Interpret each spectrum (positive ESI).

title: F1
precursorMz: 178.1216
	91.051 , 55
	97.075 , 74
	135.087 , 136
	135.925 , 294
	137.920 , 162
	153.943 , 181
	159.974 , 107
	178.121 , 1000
Composition C11H16NO+; not identified further. This scan alone may not settle the call. tR 11.9 min.

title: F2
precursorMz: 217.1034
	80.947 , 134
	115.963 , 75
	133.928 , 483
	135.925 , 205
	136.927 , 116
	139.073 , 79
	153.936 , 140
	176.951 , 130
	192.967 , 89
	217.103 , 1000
Reads as inorganic or metal-containing ion. This scan alone may not settle the call. tR 11.9 min.

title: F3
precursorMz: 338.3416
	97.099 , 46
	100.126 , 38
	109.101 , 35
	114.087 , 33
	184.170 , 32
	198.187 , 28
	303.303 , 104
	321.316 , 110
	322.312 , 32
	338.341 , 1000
Ion formula probably C22H44NO+. tR 11.9 min.

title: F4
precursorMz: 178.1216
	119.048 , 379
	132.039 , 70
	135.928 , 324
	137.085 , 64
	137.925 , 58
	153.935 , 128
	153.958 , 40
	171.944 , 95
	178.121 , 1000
Ion formula probably C11H16NO+. tR 11.9 min.

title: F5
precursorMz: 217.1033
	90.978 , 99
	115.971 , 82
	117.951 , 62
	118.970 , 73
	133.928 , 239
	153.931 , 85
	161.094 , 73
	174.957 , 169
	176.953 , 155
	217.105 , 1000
Reads as inorganic or metal-containing ion. This scan alone may not settle the call. tR 11.9 min.

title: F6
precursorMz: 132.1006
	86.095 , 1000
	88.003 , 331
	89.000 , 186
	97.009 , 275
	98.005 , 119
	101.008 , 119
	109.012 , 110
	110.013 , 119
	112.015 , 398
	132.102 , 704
Losses from the precursor: CH2O2 to 86.095. Low-mass fragments fit 86.095 C5H12N+. tR 11.9 min.

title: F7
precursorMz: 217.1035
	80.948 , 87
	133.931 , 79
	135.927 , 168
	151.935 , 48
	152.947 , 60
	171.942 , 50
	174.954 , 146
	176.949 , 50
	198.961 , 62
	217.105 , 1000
Reads as inorganic or metal-containing ion. This scan alone may not settle the call. tR 11.9 min.

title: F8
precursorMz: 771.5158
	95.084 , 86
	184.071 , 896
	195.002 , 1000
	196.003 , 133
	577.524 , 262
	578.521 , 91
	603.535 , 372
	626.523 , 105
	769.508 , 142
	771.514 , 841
Low-mass fragments fit 95.084 C7H11+. tR 12.0 min.

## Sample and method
Organism or sample type: Mus musculus
Mass spectrometer: maXis
Study design: Untargeted metabolomics of mouse tissues (feces, cecum, small and fetal intestine, placenta, brain) in a murine model of autism. Dams were given Streptococcus or saline, and PIC or saline control treatments, and offspring and maternal samples were profiled.
Title: CalTech murine model autism study
